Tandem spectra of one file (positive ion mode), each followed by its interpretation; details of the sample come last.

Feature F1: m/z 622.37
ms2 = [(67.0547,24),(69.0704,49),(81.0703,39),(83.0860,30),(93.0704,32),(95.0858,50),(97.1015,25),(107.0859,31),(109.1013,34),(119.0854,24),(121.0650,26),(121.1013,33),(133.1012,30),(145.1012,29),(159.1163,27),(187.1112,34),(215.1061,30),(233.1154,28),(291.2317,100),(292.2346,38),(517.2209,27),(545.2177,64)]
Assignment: By mass alone: 121.0650 C8H9O+, 119.0854 C9H11+, 109.1013 C8H13+, 107.0859 C8H11+, 97.1015 C7H13+, 95.0858 C7H11+, 93.0704 C7H9+, 83.0860 C6H11+, 81.0703 C6H9+, 69.0704 C5H9+, 67.0547 C5H7+. Formula: undetermined. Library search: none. RT = 395 s

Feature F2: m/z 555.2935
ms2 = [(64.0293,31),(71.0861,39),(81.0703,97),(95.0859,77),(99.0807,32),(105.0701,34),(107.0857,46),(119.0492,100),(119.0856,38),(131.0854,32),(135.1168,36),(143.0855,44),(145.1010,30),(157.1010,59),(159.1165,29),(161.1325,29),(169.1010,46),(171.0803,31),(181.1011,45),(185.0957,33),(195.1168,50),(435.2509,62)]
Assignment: By mass alone: 171.0803 C12H11O+, 169.1010 C13H13+, 161.1325 C12H17+, 157.1010 C12H13+, 143.0855 C11H11+, 131.0854 C10H11+, 119.0856 C9H11+, 107.0857 C8H11+, 105.0701 C8H9+, 99.0807 C6H11O+, 95.0859 C7H11+, 81.0703 C6H9+, 71.0861 C5H11+. Formula: undetermined. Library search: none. RT = 392 s

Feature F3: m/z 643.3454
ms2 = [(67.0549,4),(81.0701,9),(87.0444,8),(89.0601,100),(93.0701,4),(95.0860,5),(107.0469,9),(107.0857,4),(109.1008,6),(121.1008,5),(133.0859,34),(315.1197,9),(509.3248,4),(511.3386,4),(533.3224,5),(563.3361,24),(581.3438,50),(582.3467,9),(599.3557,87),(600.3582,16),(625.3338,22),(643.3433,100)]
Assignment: By mass alone: 109.1008 C8H13+, 89.0601 C4H9O2+, 87.0444 C4H7O2+, 81.0701 C6H9+. Often a marker: 89.0601 (polyethylene glycol unit); isomers are possible. Formula: undetermined. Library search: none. RT = 396 s

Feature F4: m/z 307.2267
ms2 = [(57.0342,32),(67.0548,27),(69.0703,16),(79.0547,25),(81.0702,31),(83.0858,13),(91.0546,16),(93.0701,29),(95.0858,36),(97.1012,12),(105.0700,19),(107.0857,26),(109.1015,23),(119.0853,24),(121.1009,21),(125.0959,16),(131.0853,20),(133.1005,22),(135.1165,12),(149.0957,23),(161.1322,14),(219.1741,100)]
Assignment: By mass alone: 161.1322 C12H17+, 131.0853 C10H11+, 125.0959 C8H13O+, 119.0853 C9H11+, 109.1015 C8H13+, 107.0857 C8H11+, 105.0700 C8H9+, 97.1012 C7H13+, 95.0858 C7H11+, 93.0701 C7H9+, 91.0546 C7H7+, 83.0858 C6H11+, 81.0702 C6H9+, 79.0547 C6H7+, 69.0703 C5H9+, 67.0548 C5H7+. Often a marker: 91.0546 (benzyl or tropylium); isomers are possible. Formula: undetermined. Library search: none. RT = 389 s

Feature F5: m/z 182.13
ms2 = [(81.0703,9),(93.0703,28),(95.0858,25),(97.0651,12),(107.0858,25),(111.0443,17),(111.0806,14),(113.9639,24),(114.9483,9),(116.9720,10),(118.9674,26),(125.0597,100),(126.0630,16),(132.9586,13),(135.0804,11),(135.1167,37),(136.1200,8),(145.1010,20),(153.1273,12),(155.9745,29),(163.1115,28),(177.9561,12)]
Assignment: By mass alone: 153.1273 C10H17O+, 135.0804 C9H11O+, 125.0597 C7H9O2+, 111.0806 C7H11O+, 111.0443 C6H7O2+, 107.0858 C8H11+, 97.0651 C6H9O+, 95.0858 C7H11+, 93.0703 C7H9+, 81.0703 C6H9+. Formula: undetermined. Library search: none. RT = 368 s

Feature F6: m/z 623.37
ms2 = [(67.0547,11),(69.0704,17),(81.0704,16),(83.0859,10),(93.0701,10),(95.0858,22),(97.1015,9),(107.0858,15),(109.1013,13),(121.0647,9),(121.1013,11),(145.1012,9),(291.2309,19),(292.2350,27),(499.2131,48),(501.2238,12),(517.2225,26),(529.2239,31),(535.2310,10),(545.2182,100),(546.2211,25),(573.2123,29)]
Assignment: By mass alone: 121.0647 C8H9O+, 109.1013 C8H13+, 107.0858 C8H11+, 97.1015 C7H13+, 95.0858 C7H11+, 93.0701 C7H9+, 83.0859 C6H11+, 81.0704 C6H9+, 69.0704 C5H9+, 67.0547 C5H7+. Formula: undetermined. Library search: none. RT = 397 s

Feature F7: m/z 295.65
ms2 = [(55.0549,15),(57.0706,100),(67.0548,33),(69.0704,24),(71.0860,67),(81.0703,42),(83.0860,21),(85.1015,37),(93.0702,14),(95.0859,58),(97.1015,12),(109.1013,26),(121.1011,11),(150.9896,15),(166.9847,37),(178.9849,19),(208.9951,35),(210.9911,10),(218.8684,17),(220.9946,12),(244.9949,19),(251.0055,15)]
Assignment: By mass alone: 95.0859 C7H11+, 93.0702 C7H9+, 85.1015 C6H13+, 83.0860 C6H11+, 81.0703 C6H9+, 71.0860 C5H11+, 69.0704 C5H9+, 67.0548 C5H7+. Formula: undetermined. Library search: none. RT = 394 s

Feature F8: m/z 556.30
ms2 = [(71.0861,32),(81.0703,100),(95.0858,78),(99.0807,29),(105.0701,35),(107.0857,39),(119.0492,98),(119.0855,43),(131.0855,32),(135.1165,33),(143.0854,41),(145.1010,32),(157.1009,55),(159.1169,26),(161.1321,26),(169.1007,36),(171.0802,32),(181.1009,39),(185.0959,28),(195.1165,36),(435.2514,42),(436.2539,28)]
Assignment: By mass alone: 159.1169 C12H15+, 157.1009 C12H13+, 143.0854 C11H11+, 131.0855 C10H11+, 119.0855 C9H11+, 107.0857 C8H11+, 105.0701 C8H9+, 99.0807 C6H11O+, 95.0858 C7H11+, 81.0703 C6H9+, 71.0861 C5H11+. Formula: undetermined. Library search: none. RT = 393 s

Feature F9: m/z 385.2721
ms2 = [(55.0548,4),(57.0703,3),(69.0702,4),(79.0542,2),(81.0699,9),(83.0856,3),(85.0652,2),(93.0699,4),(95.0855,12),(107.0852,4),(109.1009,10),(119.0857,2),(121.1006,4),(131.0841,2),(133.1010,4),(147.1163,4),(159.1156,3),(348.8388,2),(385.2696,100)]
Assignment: By mass alone: 119.0857 C9H11+, 109.1009 C8H13+, 107.0852 C8H11+, 95.0855 C7H11+, 93.0699 C7H9+, 85.0652 C5H9O+, 83.0856 C6H11+, 81.0699 C6H9+, 79.0542 C6H7+, 69.0702 C5H9+, 57.0703 C4H9+, 55.0548 C4H7+. Formula: undetermined. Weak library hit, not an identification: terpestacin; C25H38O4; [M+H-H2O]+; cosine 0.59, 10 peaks. RT = 388 s

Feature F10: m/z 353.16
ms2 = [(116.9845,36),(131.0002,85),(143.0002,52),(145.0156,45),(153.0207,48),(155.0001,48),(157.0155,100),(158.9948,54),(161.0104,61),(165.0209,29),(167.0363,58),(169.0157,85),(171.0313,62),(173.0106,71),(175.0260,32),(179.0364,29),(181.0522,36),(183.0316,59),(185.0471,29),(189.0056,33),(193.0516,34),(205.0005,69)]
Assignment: Formula: undetermined. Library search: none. RT = 400 s

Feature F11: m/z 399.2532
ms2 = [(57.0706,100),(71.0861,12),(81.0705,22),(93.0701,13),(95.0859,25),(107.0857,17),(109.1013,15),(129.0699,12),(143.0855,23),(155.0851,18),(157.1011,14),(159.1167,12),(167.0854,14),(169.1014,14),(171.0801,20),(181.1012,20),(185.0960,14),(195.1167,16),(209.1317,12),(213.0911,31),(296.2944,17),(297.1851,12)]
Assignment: By mass alone: 169.1014 C13H13+, 159.1167 C12H15+, 157.1011 C12H13+, 143.0855 C11H11+, 129.0699 C10H9+, 109.1013 C8H13+, 107.0857 C8H11+, 95.0859 C7H11+, 93.0701 C7H9+, 81.0705 C6H9+, 71.0861 C5H11+. Formula: undetermined. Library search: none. RT = 385 s

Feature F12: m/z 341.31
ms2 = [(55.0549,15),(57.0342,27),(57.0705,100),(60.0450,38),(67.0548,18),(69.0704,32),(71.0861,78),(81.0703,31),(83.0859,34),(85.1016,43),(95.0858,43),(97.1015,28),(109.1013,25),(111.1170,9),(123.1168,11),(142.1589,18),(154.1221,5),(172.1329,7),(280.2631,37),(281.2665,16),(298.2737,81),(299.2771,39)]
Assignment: By mass alone: 123.1168 C9H15+, 111.1170 C8H15+, 109.1013 C8H13+, 97.1015 C7H13+, 95.0858 C7H11+, 85.1016 C6H13+, 83.0859 C6H11+, 81.0703 C6H9+, 71.0861 C5H11+, 69.0704 C5H9+, 67.0548 C5H7+, 60.0450 C2H6NO+. Formula: undetermined. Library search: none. RT = 406 s

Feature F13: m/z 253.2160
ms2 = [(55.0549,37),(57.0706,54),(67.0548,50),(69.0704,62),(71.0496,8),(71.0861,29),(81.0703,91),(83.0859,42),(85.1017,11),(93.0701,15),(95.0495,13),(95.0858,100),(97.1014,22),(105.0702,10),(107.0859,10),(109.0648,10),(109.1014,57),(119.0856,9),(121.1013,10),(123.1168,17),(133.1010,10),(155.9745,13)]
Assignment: By mass alone: 123.1168 C9H15+, 109.1014 C8H13+, 109.0648 C7H9O+, 107.0859 C8H11+, 97.1014 C7H13+, 95.0858 C7H11+, 95.0495 C6H7O+, 93.0701 C7H9+, 85.1017 C6H13+, 83.0859 C6H11+, 81.0703 C6H9+, 71.0861 C5H11+, 71.0496 C4H7O+, 69.0704 C5H9+, 67.0548 C5H7+. Formula: undetermined. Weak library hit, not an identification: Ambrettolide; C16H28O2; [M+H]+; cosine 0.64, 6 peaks. RT = 382 s

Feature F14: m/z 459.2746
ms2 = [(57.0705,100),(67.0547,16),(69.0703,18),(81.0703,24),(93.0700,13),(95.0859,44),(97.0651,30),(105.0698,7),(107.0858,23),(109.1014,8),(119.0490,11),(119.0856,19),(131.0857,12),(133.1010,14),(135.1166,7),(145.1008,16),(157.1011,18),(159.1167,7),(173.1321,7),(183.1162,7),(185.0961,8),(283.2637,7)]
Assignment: By mass alone: 159.1167 C12H15+, 157.1011 C12H13+, 131.0857 C10H11+, 119.0856 C9H11+, 109.1014 C8H13+, 107.0858 C8H11+, 105.0698 C8H9+, 97.0651 C6H9O+, 95.0859 C7H11+, 93.0700 C7H9+, 81.0703 C6H9+, 69.0703 C5H9+, 67.0547 C5H7+. Formula: undetermined. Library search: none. RT = 386 s

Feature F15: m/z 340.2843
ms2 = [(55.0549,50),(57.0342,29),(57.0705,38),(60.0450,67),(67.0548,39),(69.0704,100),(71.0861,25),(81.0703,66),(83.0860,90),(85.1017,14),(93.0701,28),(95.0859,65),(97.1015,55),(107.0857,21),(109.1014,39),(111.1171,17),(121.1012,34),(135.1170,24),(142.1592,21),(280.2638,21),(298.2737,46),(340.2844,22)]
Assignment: By mass alone: 142.1592 C9H20N+, 111.1171 C8H15+, 109.1014 C8H13+, 107.0857 C8H11+, 97.1015 C7H13+, 95.0859 C7H11+, 93.0701 C7H9+, 85.1017 C6H13+, 83.0860 C6H11+, 81.0703 C6H9+, 71.0861 C5H11+, 69.0704 C5H9+, 67.0548 C5H7+. Formula: undetermined. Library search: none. RT = 403 s

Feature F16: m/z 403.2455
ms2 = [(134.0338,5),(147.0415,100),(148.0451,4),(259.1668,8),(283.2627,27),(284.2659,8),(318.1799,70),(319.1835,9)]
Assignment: Formula: undetermined. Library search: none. RT = 381 s

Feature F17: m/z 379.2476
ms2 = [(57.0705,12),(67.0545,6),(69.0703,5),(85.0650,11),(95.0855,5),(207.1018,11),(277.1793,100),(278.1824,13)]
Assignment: By mass alone: 95.0855 C7H11+, 85.0650 C5H9O+, 69.0703 C5H9+, 67.0545 C5H7+, 57.0705 C4H9+. Formula: undetermined. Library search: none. RT = 391 s

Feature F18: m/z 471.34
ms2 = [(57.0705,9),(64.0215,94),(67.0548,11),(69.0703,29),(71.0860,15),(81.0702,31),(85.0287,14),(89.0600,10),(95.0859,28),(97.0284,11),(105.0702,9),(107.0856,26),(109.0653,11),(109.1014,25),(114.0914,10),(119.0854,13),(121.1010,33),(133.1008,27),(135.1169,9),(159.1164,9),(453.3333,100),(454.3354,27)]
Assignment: By mass alone: 119.0854 C9H11+, 114.0914 C6H12NO+, 109.1014 C8H13+, 109.0653 C7H9O+, 107.0856 C8H11+, 105.0702 C8H9+, 97.0284 C5H5O2+, 95.0859 C7H11+, 89.0600 C4H9O2+, 85.0287 C4H5O2+, 81.0702 C6H9+, 71.0860 C5H11+, 69.0703 C5H9+, 67.0548 C5H7+, 57.0705 C4H9+. Formula: undetermined. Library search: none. RT = 402 s

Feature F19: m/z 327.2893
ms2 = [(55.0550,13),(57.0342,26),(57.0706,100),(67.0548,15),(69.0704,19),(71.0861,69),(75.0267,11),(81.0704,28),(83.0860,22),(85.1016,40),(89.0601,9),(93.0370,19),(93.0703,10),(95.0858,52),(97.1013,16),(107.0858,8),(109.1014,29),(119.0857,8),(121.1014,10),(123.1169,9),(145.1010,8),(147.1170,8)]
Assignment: By mass alone: 123.1169 C9H15+, 119.0857 C9H11+, 109.1014 C8H13+, 107.0858 C8H11+, 97.1013 C7H13+, 95.0858 C7H11+, 93.0703 C7H9+, 89.0601 C4H9O2+, 85.1016 C6H13+, 83.0860 C6H11+, 81.0704 C6H9+, 71.0861 C5H11+, 69.0704 C5H9+, 67.0548 C5H7+. Formula: undetermined. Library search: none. RT = 384 s

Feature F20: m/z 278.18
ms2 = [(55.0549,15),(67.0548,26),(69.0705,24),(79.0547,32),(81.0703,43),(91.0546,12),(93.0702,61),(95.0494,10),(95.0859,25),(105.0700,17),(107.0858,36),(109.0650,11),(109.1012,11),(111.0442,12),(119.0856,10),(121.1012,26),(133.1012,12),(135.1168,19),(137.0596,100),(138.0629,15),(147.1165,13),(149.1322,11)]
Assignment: By mass alone: 69.0705 C5H9+, 67.0548 C5H7+. Formula: undetermined. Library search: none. RT = 365 s

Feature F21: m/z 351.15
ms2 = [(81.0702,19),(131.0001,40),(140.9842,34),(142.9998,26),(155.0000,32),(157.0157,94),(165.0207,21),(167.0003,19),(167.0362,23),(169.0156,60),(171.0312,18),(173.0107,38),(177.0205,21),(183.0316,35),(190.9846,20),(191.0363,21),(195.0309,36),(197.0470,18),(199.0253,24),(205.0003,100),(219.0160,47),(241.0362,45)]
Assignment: By mass alone: 81.0702 C6H9+. Formula: undetermined. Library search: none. RT = 373 s

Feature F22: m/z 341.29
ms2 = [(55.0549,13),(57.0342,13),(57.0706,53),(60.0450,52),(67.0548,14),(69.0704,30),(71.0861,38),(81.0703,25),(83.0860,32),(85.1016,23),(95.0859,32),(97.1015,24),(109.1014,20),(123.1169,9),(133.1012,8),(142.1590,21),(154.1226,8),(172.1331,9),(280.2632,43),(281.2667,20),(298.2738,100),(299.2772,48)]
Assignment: By mass alone: 172.1331 C9H18NO2+, 154.1226 C9H16NO+, 142.1590 C9H20N+, 123.1169 C9H15+, 109.1014 C8H13+, 97.1015 C7H13+, 95.0859 C7H11+, 85.1016 C6H13+, 83.0860 C6H11+, 81.0703 C6H9+, 71.0861 C5H11+, 69.0704 C5H9+, 67.0548 C5H7+. Formula: undetermined. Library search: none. RT = 405 s

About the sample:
Species: Euphorbiaceae
MS platform: Q-Exactive Plus
Preparation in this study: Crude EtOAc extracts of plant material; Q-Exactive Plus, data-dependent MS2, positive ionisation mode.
Extract: ethyl acetate
Method: Q-Exactive Plus, ddMS2, positive mode
Setting: New Caledonia
Material: plant crude extract
Project: New Caledonian Euphorbiaceae part1
MassIVE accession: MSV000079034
